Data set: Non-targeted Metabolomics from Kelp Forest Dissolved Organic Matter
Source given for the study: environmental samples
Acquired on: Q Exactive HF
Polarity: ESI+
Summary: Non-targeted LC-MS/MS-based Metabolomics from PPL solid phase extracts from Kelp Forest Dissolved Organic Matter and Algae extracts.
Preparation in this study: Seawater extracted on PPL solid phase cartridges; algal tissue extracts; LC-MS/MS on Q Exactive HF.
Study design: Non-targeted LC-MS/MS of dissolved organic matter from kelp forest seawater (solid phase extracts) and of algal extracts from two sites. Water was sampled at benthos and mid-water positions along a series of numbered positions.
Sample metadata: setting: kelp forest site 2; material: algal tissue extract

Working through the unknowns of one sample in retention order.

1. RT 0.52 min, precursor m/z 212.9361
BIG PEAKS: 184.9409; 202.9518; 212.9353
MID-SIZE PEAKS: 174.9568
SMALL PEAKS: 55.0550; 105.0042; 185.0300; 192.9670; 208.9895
Reads as inorganic or metal-containing ion. Estimated probability 0.65.

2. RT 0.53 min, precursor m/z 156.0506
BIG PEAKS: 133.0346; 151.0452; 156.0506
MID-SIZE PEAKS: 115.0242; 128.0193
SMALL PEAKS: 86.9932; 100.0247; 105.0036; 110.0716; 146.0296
Reads as magnesium adduct ion (MgC5H10NO3+). Estimated probability 0.73.

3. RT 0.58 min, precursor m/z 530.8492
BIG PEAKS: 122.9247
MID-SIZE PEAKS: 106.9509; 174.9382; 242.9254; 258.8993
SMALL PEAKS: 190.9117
Reads as inorganic or metal-containing ion. Estimated probability 0.80.

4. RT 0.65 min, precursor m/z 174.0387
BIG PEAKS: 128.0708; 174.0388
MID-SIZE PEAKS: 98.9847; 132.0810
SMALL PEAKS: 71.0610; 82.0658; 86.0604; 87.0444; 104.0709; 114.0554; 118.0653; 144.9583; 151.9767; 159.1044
The ion is C5H5N5NaO+. This ion alone may not settle the call.

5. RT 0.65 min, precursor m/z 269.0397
BIG PEAKS: 176.9924 [C3H7NaO5P+ (loss of C3H8O3)]; 269.0396 [C6H15NaO8P+ (precursor)]
MID-SIZE PEAKS: 115.0369 [C3H8NaO3+ (loss of C3H7O5P)]; 195.0031 [C3H9NaO6P+ (loss of C3H6O2)]
SMALL PEAKS: 251.0278
[M+Na]+ of C6H15O8P; best candidate, uncertain: glycero-3-phospho-(1'-glycerol), O=P(O)(OCC(O)CO)OCC(O)CO. Estimated probability 0.51.
Ranked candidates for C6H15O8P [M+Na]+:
0.51 glycero-3-phospho-(1'-glycerol), O=P(O)(OCC(O)CO)OCC(O)CO
0.07 bis(1,3-dihydroxypropan-2-yl) hydrogen phosphate, O=P(O)(OC(CO)CO)OC(CO)CO
0.04 O=P(O)(OCC(O)CO)OC(CO)CO
0.38 something else

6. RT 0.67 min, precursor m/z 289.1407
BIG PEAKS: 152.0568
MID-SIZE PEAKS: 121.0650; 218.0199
By mass alone: 121.0650 C8H9O+.

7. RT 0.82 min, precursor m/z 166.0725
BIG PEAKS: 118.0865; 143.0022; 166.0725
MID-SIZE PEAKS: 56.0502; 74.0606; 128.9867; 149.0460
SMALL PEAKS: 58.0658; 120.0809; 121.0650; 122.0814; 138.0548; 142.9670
Best ion formula, uncertain: C6H8N5O+. The call may need more than this one scan.

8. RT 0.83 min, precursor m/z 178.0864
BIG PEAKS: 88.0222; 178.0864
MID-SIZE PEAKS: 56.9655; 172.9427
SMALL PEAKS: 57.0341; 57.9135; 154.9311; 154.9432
Best ion formula, uncertain: C10H12NO2+.

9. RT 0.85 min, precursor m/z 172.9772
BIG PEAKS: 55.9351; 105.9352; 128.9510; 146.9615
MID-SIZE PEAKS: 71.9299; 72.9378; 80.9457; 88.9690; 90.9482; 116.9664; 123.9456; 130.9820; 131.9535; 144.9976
Reads as inorganic or metal-containing ion. Estimated probability 0.80.

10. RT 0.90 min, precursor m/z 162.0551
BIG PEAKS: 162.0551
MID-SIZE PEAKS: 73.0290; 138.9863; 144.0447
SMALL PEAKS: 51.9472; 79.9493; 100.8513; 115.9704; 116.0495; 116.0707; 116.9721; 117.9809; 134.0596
Ion C9H8NO2+, likely [M+H]+ of C9H7NO2; structure open.

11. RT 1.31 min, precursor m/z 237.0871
BIG PEAKS: 146.0602 [C9H8NO+ (loss of C2H5NO3)]; 164.0706 [C9H10NO2+ (loss of C2H3NO2)]; 213.9227
MID-SIZE PEAKS: 55.9351; 74.0243 [C2H4NO2+ (loss of C9H9NO2)]; 120.0807 [C8H10N+ (loss of C3H3NO4)]; 183.9126; 201.9226
SMALL PEAKS: 169.9329; 194.9435; 203.9382; 213.9841; 223.1034; 231.9341
Best ion formula, uncertain: C11H13N2O4+. Estimated probability 0.54.
Ranked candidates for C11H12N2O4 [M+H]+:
0.35 3-(3-hydroxy-2-oxo-2,3-dihydro-1H-indol-3-yl)-alanine, NC(CC1(O)C(=O)Nc2ccccc21)C(=O)O
0.04 2-amino-3-[(3S)-3-hydroperoxyindol-3-yl]propanoic acid, NC(CC1(OO)C=Nc2ccccc21)C(=O)O
0.61 something else

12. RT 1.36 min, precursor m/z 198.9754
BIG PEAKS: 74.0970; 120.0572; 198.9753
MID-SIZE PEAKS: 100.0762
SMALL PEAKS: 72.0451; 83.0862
No annotation.

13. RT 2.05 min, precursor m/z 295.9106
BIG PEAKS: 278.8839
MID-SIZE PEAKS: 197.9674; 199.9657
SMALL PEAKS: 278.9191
Neutral losses: NH3 to 278.8839.

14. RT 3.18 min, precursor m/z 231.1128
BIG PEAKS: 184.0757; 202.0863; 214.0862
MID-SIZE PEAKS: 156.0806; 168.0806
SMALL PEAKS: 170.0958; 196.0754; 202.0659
Ranked ion formulas (unconfirmed): C13H15N2O2+ (40% of fragment height). Top candidate: [M+H]+ of C13H14N2O2. If C13H15N2O2+: main product ions: 214.0862 C13H12NO2+, 202.0863 C12H12NO2+, 196.0754 C13H10NO+, 184.0757 C12H10NO+, 168.0806 C12H10N+, 156.0806 C11H10N+. Neutral losses: NH3 to 214.0862, C2H5NO2 to 156.0806.

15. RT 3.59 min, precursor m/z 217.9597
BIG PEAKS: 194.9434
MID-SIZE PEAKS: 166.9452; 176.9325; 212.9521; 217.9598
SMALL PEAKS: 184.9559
Reads as inorganic or metal-containing ion. Estimated probability 0.80.

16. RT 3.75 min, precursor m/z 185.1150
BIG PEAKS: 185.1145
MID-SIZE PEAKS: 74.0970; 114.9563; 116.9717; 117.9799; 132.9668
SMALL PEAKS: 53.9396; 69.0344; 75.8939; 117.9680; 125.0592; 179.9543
Reads as inorganic or metal-containing ion. Estimated probability 0.80.

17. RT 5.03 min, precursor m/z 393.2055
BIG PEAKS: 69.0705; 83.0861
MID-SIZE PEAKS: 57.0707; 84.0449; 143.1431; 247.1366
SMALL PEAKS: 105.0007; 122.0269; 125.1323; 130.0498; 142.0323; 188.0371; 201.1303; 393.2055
Ranked ion formulas (unconfirmed): C17H33N2O6S+ (72% of fragment height). Top candidate: [M+H]+ of C17H32N2O6S. If C17H33N2O6S+: main product ions: 247.1366 C12H23O3S+, 143.1431 C9H19O+, 142.0323 C6H8NOS+, 130.0498 C5H8NO3+, 125.1323 C9H17+, 122.0269 C3H8NO2S+, 105.0007 C3H5O2S+, 84.0449 C4H6NO+, 83.0861 C6H11+, 69.0705 C5H9+, 57.0707 C4H9+.

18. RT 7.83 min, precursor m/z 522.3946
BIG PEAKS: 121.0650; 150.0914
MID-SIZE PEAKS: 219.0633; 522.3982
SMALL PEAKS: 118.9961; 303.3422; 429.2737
Ranked ion formulas (unconfirmed): C34H52NO3+ (59% of fragment height). Top candidate: [M+H]+ of C34H51NO3. If C34H52NO3+: assigned ions: 150.0914 C9H12NO+, 121.0650 C8H9O+.

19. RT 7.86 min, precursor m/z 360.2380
BIG PEAKS: 74.0971 [C4H12N+]
MID-SIZE PEAKS: 57.0705 [C4H9+]
SMALL PEAKS: 179.8074; 183.8123; 268.2959; 303.3319
Best ion formula, uncertain: C18H34NO6+. Estimated probability 0.81.

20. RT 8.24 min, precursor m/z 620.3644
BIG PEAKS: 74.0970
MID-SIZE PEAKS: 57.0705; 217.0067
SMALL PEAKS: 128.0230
Ranked ion formulas (unconfirmed): C30H54NO12+ (81% of fragment height). By mass alone: 74.0970 C4H12N+, 57.0705 C4H9+.

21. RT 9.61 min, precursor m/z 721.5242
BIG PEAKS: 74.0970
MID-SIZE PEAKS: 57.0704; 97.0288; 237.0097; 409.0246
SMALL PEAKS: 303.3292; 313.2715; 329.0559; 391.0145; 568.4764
By mass alone: 97.0288 C5H5O2+, 74.0970 C4H12N+, 57.0704 C4H9+.

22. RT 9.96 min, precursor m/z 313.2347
BIG PEAKS: 313.2349 [C16H34NaO4+ (precursor)]
MID-SIZE PEAKS: 57.0343 [C3H5O+]; 57.0706 [C4H9+]; 67.0550 [C5H7+]; 71.0862 [C5H11+]; 83.0862 [C6H11+]; 85.1019 [C6H13+]; 95.0860 [C7H11+]; 109.1015 [C8H13+]; 267.2110; 303.3432
SMALL PEAKS: 69.0703 [C5H9+]; 81.0706 [C6H9+]; 211.1482
Tentatively 2-[2-(2-decoxyethoxy)ethoxy]ethanol, CCCCCCCCCCOCCOCCOCCO or a related isomer (C16H34O4, [M+Na]+). Likely class: Organooxygen compounds. This ion alone may not settle the call. Estimated probability 0.62.

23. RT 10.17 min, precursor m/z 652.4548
BIG PEAKS: 184.0733 [C5H15NO4P+]
MID-SIZE PEAKS: 86.0968 [C5H12N+]; 303.3325
SMALL PEAKS: 60.0279; 80.1112; 92.8713; 142.9499; 193.1947 [C14H25+]
Probably PC 25:0;O, C33H66NO9P, as [M+H]+. Estimated probability 0.80.

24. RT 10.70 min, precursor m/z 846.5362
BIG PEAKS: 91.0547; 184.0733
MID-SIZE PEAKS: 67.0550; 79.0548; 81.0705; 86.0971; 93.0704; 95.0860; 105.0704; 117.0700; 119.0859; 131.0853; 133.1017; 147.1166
By mass alone: 133.1017 C10H13+, 119.0859 C9H11+, 117.0700 C9H9+, 105.0704 C8H9+, 95.0860 C7H11+, 93.0704 C7H9+, 91.0547 C7H7+, 86.0971 C5H12N+, 81.0705 C6H9+, 79.0548 C6H7+. Commonly read as 91.0547 (benzyl or tropylium), though other structures fit.

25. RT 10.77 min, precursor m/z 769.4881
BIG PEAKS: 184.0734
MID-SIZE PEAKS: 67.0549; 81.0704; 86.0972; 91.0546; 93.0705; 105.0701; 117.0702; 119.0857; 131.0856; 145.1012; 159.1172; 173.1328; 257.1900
By mass alone: 173.1328 C13H17+, 159.1172 C12H15+, 145.1012 C11H13+, 131.0856 C10H11+, 119.0857 C9H11+, 117.0702 C9H9+, 105.0701 C8H9+, 93.0705 C7H9+, 91.0546 C7H7+, 86.0972 C5H12N+, 81.0704 C6H9+, 67.0549 C5H7+. Commonly read as 91.0546 (benzyl or tropylium), though other structures fit.

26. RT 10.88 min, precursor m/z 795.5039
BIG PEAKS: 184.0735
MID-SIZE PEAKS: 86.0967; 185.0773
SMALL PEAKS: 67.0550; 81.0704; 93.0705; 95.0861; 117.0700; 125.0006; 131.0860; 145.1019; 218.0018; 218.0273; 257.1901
By mass alone: 145.1019 C11H13+, 131.0860 C10H11+, 117.0700 C9H9+, 95.0861 C7H11+, 86.0967 C5H12N+, 81.0704 C6H9+.

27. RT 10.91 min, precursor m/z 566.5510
BIG PEAKS: 60.0451 [C2H6NO+]; 322.3470 [C22H44N+]; 340.3574 [C22H46NO+]; 548.5403 [C36H70NO2+ (loss of H2O)]
MID-SIZE PEAKS: 55.0550 [C4H7+]; 57.0706 [C4H9+]; 67.0549 [C5H7+]; 69.0705 [C5H9+]; 70.0658 [C4H8N+]; 81.0704 [C6H9+]; 83.0861 [C6H11+]; 95.0860 [C7H11+]; 97.1016 [C7H13+]; 109.1016 [C8H13+]
Probably Cer 36:1;O2, C36H71NO3, as [M+H]+. Estimated probability 0.76.

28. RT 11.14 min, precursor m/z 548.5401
BIG PEAKS: 322.3466
MID-SIZE PEAKS: 67.0549 [C5H7+]; 69.0705 [C5H9+]; 81.0705 [C6H9+]; 83.0861 [C6H11+]; 95.0861 [C7H11+]; 109.1014 [C8H13+]; 216.8139; 530.5307 [C36H68NO+ (loss of H2O)]
SMALL PEAKS: 55.0549 [C4H7+]; 74.0970 [C4H12N+]; 97.1014 [C7H13+]; 226.2157; 548.5404 [C36H70NO2+ (precursor)]
The ion is C36H70NO2+. Likely class: Sphingolipids. Estimated probability 1.00.

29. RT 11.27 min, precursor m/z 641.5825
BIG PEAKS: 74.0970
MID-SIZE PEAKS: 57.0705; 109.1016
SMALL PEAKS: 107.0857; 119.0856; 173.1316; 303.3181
Ranked ion formulas (unconfirmed): C38H77N2O5+ (64% of fragment height). By mass alone: 119.0856 C9H11+, 109.1016 C8H13+, 74.0970 C4H12N+, 57.0705 C4H9+.
